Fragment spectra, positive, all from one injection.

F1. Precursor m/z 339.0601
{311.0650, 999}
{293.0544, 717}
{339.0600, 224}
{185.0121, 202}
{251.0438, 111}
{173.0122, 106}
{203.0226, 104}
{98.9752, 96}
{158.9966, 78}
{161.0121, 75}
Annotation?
Reads as metal adduct ion. Estimated probability 0.72. RT 18 s.

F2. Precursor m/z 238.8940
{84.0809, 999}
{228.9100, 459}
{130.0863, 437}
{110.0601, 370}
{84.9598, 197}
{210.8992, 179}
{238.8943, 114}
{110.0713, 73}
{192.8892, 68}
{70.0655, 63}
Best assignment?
Mass differences fit CO to 210.8992. No confident formula. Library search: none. RT 20 s.

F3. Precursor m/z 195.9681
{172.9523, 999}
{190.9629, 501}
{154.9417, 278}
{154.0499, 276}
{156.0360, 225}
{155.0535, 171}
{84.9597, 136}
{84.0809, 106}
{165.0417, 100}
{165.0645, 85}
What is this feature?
No confident formula. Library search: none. RT 20 s.

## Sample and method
Species: Homo sapiens
Instrument: Q Exactive
Study design: Pilot metabolomics of people with rheumatoid arthritis on a diet intervention. Feces, blood plasma and blood serum were sampled before (day -14), at start (day 0) and after (day +14) the diet.
This injection: time: day 0 of diet; treatment: Rox diet; clinical group: rheumatoid arthritis; material: feces
Study: Pilot Data - Human Rheumatoid arthritis
Tags: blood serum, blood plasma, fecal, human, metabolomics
